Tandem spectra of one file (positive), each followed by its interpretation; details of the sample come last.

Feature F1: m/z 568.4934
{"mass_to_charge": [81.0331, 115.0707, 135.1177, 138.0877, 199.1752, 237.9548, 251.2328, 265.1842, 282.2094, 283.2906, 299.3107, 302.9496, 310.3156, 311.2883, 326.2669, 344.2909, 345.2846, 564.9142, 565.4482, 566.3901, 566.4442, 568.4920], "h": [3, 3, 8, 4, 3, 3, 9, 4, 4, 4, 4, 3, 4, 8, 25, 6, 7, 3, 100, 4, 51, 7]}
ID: Composition C34H66NO5+; not identified further. A better scan would help confirm this. Much of the strong signal is not assigned to this ion. RT = 9.8 min

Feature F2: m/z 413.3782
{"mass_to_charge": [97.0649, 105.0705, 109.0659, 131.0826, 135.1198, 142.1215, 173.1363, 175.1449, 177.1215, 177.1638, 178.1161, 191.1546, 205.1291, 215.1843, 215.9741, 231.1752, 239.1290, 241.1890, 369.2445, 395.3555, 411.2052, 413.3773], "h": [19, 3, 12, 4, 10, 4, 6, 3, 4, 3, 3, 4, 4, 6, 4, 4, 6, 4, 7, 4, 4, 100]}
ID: Composition C29H49O+; not identified further. RT = 9.9 min

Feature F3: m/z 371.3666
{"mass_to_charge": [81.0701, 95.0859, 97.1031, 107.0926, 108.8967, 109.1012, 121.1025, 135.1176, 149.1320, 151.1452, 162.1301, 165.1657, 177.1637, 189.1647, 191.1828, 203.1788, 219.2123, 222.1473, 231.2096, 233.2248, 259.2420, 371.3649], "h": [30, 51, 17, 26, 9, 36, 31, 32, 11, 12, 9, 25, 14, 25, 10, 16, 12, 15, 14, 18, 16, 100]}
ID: Low-mass fragments fit 149.1320 C11H17+, 135.1176 C10H15+, 109.1012 C8H13+, 95.0859 C7H11+, 81.0701 C6H9+. Candidate ion formulas, none certain: C27H47+, score 0.35. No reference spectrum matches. RT = 9.9 min

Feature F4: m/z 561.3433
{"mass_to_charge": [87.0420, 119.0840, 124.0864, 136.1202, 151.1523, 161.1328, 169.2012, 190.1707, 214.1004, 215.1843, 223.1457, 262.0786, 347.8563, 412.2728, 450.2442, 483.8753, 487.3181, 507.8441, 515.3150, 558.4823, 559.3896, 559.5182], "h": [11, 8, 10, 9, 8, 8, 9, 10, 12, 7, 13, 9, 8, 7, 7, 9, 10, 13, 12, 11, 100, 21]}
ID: Low-mass fragments fit 161.1328 C12H17+, 124.0864 C6H10N3+. No confident formula. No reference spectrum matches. RT = 10.2 min

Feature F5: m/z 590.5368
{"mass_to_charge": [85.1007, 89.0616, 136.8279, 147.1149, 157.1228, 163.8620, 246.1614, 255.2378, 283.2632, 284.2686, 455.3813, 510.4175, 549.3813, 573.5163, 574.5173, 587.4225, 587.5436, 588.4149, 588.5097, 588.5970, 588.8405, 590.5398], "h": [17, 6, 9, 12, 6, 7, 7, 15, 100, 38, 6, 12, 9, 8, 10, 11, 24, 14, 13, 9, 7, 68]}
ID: Low-mass fragments fit 157.1228 C9H17O2+, 85.1007 C6H13+. No confident formula. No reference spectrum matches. RT = 10.2 min

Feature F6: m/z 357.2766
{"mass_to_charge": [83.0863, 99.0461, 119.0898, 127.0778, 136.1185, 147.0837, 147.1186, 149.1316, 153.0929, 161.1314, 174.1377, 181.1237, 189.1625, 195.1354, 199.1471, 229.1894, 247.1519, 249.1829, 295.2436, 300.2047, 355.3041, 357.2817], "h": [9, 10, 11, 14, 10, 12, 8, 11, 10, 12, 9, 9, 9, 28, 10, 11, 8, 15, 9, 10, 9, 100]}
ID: Low-mass fragments fit 83.0863 C6H11+. No confident formula. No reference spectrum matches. RT = 10.3 min

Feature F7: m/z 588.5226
{"mass_to_charge": [117.0887, 123.1139, 172.1415, 179.7886, 196.1024, 227.1998, 255.2357, 256.2268, 283.2636, 284.2704, 300.3050, 310.3098, 311.2860, 468.2253, 518.4614, 540.5516, 571.5161, 585.4185, 585.4747, 586.4190, 586.5177, 586.9025], "h": [7, 11, 6, 10, 6, 40, 20, 7, 100, 14, 6, 6, 14, 6, 8, 7, 6, 8, 17, 6, 9, 8], "assignment": ["", "", "", "", "", "C14H27O2+", "", "C15H30NO2+", "C18H35O2+", "", "", "C20H40NO+", "", "", "", "", "", "", "", "", "", ""]}
ID: Tentative composition C34H70NO6+. A better scan would help confirm this. Confidence 0.70. RT = 10.3 min.
Structure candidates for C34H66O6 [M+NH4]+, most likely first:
  0.10 hexadecoxycarbonyloxy hexadecyl carbonate, CCCCCCCCCCCCCCCCOC(=O)OOC(=O)OCCCCCCCCCCCCCCCC
  0.90 not listed

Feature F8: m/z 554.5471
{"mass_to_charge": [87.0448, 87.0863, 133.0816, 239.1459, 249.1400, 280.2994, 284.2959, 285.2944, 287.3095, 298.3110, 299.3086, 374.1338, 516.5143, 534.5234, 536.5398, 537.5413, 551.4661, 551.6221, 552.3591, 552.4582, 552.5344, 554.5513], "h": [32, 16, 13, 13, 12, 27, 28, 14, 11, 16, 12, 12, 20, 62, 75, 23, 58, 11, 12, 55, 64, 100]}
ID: Low-mass fragments fit 87.0448 C4H7O2+. No confident formula. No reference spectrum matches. RT = 10.4 min

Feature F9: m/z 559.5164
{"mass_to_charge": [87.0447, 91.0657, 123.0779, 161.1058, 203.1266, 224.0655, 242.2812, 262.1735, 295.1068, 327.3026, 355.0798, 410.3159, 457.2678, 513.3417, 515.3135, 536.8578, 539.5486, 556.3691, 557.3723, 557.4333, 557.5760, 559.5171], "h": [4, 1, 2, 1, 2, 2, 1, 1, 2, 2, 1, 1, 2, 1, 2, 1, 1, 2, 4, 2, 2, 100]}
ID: Tentative composition C34H68N2NaO2+. Another ion of the same compound would help confirm this. RT = 10.5 min

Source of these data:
Source: Homo sapiens
MS platform: maXis impact HD
Study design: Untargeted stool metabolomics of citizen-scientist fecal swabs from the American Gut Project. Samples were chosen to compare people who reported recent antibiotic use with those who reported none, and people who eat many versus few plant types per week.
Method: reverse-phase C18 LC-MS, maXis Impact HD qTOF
Material: stool (fecal swab)
Extract: 90% ethanol-water
Data set: American Gut Phase 1 - Metabolomics
